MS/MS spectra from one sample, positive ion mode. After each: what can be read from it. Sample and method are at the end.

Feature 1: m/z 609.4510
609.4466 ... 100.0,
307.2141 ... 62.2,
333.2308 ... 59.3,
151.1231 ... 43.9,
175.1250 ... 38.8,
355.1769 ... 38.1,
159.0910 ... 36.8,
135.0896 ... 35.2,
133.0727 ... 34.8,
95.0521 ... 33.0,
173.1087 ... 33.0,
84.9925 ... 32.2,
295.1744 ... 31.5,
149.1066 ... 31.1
Low-mass fragments fit 151.1231 C9H15N2+. Elutes at 8.7 min.

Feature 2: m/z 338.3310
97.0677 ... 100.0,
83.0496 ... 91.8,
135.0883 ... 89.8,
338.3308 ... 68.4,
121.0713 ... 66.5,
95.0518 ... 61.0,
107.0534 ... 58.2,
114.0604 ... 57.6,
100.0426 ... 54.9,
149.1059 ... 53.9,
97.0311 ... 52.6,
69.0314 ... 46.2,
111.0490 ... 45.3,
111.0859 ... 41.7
Low-mass fragments fit 83.0496 C5H7O+. Elutes at 8.7 min.

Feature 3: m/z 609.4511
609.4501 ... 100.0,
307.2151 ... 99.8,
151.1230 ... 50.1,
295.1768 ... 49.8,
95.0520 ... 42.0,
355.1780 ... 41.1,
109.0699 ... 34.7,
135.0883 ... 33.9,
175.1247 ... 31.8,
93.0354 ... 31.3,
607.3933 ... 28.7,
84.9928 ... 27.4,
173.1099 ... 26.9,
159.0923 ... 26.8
Low-mass fragments fit 151.1230 C9H15N2+. Elutes at 8.7 min.

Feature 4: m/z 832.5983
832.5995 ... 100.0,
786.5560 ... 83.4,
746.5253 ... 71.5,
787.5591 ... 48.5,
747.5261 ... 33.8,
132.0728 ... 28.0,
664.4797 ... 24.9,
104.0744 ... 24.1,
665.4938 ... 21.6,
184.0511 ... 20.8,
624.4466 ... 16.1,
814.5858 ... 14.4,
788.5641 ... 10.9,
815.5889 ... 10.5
Neutral losses: H2O to 814.5858, C2H6O to 786.5560. Elutes at 8.9 min.

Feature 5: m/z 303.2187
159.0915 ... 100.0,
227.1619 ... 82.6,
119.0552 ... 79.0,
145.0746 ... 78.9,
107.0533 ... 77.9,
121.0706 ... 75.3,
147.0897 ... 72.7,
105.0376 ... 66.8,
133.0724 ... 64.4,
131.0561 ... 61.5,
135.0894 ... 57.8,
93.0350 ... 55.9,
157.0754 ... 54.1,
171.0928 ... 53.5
Low-mass fragments fit 157.0754 C10H9N2+. Elutes at 9.0 min.

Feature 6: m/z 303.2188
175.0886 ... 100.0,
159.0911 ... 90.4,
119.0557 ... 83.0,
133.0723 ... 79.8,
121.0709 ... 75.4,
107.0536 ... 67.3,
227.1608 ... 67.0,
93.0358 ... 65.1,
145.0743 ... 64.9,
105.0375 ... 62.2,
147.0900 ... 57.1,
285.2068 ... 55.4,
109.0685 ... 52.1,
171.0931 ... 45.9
Neutral losses: H2O to 285.2068. Elutes at 9.0 min.

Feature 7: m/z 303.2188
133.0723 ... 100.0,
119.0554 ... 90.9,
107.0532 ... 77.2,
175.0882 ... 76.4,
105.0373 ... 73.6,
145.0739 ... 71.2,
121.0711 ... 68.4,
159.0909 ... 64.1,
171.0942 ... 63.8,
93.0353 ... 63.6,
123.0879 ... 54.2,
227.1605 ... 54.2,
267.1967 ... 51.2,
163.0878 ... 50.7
Neutral losses: 2 H2O to 267.1967. Elutes at 9.1 min.

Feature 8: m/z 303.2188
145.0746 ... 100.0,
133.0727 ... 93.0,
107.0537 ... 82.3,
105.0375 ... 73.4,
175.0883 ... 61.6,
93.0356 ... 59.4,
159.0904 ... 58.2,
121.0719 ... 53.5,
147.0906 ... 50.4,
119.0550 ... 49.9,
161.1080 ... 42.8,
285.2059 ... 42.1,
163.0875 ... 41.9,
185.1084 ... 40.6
Unassigned. Elutes at 9.1 min.

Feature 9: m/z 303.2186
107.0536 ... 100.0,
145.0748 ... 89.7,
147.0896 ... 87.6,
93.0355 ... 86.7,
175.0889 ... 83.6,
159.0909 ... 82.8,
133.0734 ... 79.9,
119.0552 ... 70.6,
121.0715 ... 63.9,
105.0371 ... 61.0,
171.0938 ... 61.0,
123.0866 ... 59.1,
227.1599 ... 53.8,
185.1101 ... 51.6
Unknown. Elutes at 9.1 min.

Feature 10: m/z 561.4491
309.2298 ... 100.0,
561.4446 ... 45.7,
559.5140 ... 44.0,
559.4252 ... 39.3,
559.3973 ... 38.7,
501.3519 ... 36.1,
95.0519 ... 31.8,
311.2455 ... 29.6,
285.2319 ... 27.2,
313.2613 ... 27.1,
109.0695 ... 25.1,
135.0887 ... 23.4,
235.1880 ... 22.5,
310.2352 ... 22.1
Not annotated. Elutes at 9.1 min.

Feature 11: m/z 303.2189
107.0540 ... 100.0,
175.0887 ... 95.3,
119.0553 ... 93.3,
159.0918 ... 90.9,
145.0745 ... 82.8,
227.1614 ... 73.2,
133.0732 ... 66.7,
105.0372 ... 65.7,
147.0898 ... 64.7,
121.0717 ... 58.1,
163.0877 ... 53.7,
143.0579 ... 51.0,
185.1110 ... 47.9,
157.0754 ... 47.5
Low-mass fragments fit 157.0754 C10H9N2+. Elutes at 9.2 min.

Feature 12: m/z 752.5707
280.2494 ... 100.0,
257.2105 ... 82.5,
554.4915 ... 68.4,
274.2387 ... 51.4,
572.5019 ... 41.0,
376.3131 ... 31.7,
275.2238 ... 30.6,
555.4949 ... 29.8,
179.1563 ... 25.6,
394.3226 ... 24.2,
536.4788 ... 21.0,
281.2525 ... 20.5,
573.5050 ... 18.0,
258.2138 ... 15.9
No annotation. Elutes at 9.3 min.

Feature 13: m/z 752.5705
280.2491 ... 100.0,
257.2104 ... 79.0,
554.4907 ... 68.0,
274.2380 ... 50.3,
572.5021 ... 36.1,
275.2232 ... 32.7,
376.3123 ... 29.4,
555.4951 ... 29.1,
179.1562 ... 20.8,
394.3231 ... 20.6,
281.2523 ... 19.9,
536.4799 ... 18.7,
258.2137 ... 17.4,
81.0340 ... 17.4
Low-mass fragments fit 81.0340 C5H5O+. Elutes at 9.3 min.

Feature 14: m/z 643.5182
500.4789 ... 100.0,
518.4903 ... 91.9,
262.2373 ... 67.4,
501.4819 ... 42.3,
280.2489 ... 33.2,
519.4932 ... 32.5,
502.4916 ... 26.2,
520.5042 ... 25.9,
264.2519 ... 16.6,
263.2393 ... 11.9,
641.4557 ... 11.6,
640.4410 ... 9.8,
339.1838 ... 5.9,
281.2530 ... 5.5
Tentative composition C36H72N2O5P+. Another ion of the same compound would help confirm this. Elutes at 9.5 min.

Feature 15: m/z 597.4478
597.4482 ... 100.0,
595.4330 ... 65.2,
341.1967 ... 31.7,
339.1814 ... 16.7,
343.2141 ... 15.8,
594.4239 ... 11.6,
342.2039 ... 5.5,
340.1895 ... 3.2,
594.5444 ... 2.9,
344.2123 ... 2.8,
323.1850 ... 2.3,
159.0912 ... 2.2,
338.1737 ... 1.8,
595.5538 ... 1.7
Candidate ion formulas, none certain: C33H61N2O7+, score 0.28. Elutes at 9.5 min.

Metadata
Species: Sarcophyton glaucum
Mass spectrometer: maXis
Genotype: clade D
Method: C18 reverse phase, ESI positive, maXis
Material: soft coral tissue, dried
Extract: dichloromethane-methanol (1:1)
Latitude and longitude as deposited: 7.83 N, 134.52 E
Project: Sarcophyton coral samples from Palau
Keywords: coral
